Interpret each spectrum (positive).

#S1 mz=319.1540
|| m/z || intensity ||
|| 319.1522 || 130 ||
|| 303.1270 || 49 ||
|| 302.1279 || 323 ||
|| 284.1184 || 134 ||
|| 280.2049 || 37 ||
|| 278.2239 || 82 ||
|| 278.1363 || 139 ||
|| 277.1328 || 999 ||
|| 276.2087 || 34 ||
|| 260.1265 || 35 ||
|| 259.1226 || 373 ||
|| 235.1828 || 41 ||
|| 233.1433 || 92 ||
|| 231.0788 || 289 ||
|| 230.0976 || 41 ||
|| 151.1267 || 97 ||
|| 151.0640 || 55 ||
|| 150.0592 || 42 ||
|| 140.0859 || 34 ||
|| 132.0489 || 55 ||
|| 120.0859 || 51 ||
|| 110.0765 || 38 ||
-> Ion formula probably C14H19N6O3+. This scan alone may not settle the call. Confidence 0.68. tR 170 s.
Peaks:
  319.1522 precursor
  302.1279 C14H16N5O3+
  277.1328 C13H17N4O3+
  231.0788 C12H11N2O3+

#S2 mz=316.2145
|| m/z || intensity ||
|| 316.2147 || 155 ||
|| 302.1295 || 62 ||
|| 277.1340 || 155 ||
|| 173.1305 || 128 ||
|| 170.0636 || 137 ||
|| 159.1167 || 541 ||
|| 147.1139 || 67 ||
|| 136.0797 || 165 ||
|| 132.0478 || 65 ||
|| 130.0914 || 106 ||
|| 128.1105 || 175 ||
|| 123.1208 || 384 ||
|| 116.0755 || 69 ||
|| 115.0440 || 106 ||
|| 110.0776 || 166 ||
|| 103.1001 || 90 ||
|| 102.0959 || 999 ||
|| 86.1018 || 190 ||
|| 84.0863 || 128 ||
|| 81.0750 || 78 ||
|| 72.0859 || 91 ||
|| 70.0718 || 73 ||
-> Ion formula probably C16H30NO5+. This scan alone may not settle the call. Much of the strong signal is not assigned to this ion. tR 176 s.

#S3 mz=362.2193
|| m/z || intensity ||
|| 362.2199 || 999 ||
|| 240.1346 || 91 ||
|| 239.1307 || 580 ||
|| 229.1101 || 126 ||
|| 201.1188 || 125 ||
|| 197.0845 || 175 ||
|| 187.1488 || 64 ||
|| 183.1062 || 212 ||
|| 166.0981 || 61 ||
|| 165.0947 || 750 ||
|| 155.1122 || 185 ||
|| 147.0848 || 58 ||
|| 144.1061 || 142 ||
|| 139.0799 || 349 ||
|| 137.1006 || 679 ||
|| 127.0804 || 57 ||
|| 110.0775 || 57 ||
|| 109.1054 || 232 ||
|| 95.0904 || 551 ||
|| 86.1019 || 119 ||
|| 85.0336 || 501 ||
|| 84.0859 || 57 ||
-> Ion formula probably C17H32NO7+. Much of the strong signal is not assigned to this ion. tR 178 s.

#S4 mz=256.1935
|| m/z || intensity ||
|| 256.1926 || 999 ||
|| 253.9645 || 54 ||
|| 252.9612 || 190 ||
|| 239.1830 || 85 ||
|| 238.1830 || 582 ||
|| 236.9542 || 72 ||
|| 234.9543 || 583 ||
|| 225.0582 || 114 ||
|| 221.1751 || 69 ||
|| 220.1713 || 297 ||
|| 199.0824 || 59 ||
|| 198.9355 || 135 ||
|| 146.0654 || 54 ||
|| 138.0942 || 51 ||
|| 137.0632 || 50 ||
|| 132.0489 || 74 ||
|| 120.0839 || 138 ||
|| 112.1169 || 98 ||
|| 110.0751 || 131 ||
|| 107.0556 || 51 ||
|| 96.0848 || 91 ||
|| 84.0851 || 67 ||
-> Composition C14H26NO3+; not identified further. This scan alone may not settle the call. tR 179 s.

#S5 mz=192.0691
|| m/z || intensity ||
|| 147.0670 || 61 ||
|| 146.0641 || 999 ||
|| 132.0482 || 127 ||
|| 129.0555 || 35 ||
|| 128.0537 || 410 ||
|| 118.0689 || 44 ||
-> [M+H]+ of C7H13NO3S; best candidate, uncertain: N-acetyl-dl-methionine, CSCCC(NC(C)=O)C(=O)O. Confidence 0.52. tR 180 s.
Structure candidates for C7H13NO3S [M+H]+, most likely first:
  52% N-acetyl-dl-methionine, CSCCC(NC(C)=O)C(=O)O
  5% CC(=O)CNC(CCS)C(=O)O
  43% not listed
Peaks:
  146.0641 C6H12NOS+
  132.0482 C5H10NOS+
  128.0537 C6H10NS+
  118.0689 C5H12NS+

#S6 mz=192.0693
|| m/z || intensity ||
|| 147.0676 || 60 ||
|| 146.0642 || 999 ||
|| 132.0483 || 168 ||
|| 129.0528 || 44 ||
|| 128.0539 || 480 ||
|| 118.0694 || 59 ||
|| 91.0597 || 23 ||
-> [M+H]+ of C7H13NO3S; best candidate, uncertain: N-acetyl-dl-methionine, CSCCC(NC(C)=O)C(=O)O. Class: Carboxylic acids and derivatives. Confidence 0.52. tR 181 s.
Structure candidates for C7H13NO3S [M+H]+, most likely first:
  52% N-acetyl-dl-methionine, CSCCC(NC(C)=O)C(=O)O
  5% CC(=O)CNC(CCS)C(=O)O
  43% not listed
Peaks:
  146.0642 C6H12NOS+
  132.0483 C5H10NOS+
  128.0539 C6H10NS+
  118.0694 C5H12NS+

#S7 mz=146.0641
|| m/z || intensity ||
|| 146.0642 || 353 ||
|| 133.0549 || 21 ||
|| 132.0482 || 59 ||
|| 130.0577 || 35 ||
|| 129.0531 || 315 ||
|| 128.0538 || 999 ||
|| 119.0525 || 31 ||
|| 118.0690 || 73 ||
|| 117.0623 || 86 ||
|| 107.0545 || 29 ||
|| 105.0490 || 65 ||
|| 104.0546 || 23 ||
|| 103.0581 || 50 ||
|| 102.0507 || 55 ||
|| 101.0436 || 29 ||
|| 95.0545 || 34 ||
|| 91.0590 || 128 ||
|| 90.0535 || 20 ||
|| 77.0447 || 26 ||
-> Ion C6H12NOS+, likely [M+H]+ of C6H11NOS; structure open. This scan alone may not settle the call. Confidence 0.82. tR 182 s.
Peaks:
  146.0642 precursor
  132.0482 C5H10NOS+
  128.0538 C6H10NS+
  118.0690 C5H12NS+
  103.0581 C5H11S+
  91.0590 C4H11S+

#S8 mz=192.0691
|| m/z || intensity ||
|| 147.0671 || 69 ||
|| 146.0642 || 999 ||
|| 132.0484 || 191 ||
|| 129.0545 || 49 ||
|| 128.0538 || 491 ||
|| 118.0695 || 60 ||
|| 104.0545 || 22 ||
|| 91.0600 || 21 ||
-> [M+H]+ of C7H13NO3S; best candidate, uncertain: N-acetyl-dl-methionine, CSCCC(NC(C)=O)C(=O)O. Class: Carboxylic acids and derivatives. Confidence 0.52. tR 183 s.
Structure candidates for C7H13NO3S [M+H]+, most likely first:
  52% N-acetyl-dl-methionine, CSCCC(NC(C)=O)C(=O)O
  5% CC(=O)CNC(CCS)C(=O)O
  43% not listed
Peaks:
  146.0642 C6H12NOS+
  132.0484 C5H10NOS+
  128.0538 C6H10NS+
  118.0695 C5H12NS+

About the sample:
Organism or sample type: Mus musculus
Acquired on: impact
This injection: extract: 50% methanol; method: LC-MS C18 positive ESI, maXis Impact; health: healthy; material: feces; latitude and longitude as deposited: 32.84 N, 117.26 W; treatment: uninfected control; infection phase: post; time: day 7 post-infection
Keywords: Chagas, fecal, Trypanosoma cruzi
